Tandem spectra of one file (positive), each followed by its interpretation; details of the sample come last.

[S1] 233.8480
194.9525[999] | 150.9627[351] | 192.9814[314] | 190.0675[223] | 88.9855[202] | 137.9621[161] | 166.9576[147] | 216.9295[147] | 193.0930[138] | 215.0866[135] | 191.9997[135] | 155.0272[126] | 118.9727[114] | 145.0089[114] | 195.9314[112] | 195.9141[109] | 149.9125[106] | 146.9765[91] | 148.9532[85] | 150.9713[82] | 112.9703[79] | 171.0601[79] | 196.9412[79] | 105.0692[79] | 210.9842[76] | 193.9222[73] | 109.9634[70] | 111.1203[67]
Likely inorganic or metal-containing ion. Retention 0.1 min.

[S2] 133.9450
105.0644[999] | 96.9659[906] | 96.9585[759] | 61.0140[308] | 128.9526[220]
Likely inorganic or metal-containing ion. This scan alone may not settle the call. Retention 0.1 min.

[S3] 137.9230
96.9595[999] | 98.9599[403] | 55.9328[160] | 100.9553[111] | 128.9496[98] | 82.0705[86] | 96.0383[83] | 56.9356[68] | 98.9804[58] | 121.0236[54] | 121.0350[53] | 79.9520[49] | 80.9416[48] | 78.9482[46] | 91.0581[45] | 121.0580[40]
Likely inorganic or metal-containing ion. This scan alone may not settle the call. Retention 0.1 min.

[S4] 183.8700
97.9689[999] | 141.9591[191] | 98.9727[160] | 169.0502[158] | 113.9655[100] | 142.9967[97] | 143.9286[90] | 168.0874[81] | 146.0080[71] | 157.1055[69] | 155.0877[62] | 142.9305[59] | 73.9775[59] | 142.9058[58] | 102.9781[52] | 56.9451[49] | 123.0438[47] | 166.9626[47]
Likely inorganic or metal-containing ion. Retention 0.2 min.

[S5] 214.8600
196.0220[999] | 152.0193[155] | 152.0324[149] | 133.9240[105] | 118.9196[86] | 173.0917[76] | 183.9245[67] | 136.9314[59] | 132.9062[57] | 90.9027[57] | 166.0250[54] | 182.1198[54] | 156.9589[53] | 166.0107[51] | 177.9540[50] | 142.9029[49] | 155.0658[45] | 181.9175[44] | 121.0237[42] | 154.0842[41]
Tentative composition C4HBrNaS2+. Much of the strong signal is not assigned to this ion. Retention 0.4 min.

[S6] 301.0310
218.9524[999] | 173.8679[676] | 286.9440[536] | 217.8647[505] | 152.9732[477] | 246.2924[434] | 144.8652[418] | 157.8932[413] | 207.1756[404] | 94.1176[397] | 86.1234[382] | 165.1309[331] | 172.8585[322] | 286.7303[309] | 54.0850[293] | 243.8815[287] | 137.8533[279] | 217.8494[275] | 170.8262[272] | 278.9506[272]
Likely inorganic or metal-containing ion. Retention 0.4 min.

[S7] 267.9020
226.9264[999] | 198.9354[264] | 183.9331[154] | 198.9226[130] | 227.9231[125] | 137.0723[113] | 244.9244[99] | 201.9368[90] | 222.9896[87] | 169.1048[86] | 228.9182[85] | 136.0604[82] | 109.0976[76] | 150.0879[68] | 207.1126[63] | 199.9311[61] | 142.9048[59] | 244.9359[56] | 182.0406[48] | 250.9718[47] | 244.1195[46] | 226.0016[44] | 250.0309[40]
Likely inorganic or metal-containing ion. This scan alone may not settle the call. Retention 0.5 min.

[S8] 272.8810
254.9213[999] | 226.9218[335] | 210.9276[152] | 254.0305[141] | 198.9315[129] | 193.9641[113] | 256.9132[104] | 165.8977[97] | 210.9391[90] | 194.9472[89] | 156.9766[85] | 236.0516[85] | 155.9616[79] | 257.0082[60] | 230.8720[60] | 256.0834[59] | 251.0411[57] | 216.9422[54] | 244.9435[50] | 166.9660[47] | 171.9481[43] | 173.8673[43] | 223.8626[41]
Likely inorganic or metal-containing ion. Retention 0.5 min.

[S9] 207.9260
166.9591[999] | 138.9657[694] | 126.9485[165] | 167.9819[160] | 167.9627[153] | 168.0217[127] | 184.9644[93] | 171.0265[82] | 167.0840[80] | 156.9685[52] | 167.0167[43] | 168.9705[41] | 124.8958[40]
Likely inorganic or metal-containing ion. Retention 0.5 min.

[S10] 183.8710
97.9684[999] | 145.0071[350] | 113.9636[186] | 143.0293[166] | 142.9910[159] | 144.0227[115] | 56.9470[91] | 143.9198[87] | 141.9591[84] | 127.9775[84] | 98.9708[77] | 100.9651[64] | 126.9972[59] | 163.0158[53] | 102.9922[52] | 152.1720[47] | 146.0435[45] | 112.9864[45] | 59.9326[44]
Likely inorganic or metal-containing ion. This scan alone may not settle the call. Retention 1.0 min.

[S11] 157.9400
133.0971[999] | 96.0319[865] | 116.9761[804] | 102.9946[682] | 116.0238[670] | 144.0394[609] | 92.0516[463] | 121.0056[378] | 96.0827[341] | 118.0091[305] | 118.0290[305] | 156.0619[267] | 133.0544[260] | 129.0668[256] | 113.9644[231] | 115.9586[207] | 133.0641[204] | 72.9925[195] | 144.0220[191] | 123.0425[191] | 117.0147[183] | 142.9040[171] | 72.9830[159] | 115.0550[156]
Not annotated. Retention 1.1 min.

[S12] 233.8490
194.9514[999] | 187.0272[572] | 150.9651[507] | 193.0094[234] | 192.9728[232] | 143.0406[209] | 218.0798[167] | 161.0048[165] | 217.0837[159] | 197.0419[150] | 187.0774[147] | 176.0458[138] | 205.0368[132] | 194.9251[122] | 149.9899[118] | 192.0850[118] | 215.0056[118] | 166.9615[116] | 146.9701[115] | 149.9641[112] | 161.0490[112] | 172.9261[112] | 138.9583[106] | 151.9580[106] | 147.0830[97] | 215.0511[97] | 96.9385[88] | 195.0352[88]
Tentative composition C4BrCl2NNa+. Much of the strong signal is not assigned to this ion. Retention 1.3 min.

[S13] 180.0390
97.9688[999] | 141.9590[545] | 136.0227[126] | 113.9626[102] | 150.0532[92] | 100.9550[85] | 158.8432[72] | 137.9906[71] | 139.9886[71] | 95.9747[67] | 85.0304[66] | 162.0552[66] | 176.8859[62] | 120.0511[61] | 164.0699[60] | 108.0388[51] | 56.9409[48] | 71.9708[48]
Likely inorganic or metal-containing ion. Retention 1.4 min.

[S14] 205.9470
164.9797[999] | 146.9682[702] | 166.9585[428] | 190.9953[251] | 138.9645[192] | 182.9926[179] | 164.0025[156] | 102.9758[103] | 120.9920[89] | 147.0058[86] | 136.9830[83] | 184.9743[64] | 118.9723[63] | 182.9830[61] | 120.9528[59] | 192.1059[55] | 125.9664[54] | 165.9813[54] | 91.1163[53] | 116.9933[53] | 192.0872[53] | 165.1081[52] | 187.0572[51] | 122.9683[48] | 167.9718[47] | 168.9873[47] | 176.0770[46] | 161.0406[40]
Likely inorganic or metal-containing ion. Retention 1.4 min.

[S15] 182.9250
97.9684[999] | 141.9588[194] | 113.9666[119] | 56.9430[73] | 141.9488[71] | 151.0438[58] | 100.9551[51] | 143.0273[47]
Likely inorganic or metal-containing ion. Retention 1.5 min.

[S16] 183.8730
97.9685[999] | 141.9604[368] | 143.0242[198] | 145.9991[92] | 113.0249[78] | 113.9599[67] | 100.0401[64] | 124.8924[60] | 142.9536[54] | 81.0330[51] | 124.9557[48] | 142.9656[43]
Likely inorganic or metal-containing ion. Retention 1.5 min.

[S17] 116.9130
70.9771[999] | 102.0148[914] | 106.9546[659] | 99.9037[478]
Likely inorganic or metal-containing ion. Retention 1.7 min.

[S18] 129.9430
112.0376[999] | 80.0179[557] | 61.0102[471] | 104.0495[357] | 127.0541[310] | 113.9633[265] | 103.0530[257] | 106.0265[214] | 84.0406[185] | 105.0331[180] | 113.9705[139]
Unassigned. Retention 1.7 min.

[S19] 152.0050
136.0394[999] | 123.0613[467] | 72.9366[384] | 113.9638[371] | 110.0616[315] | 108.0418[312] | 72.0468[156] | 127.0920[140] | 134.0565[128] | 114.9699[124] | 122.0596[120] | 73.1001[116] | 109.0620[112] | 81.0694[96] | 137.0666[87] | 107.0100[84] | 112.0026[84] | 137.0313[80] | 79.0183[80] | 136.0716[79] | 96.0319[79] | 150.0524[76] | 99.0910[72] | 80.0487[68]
Mass differences fit SO3 to 72.0468. Small ions: 79.0183 C5H3O+. Retention 1.7 min.

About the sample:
Source: Lecanicillium psalliotae
Mass spectrometer: Xevo TQ MS
Medium: coffee
Strain: H35
Study: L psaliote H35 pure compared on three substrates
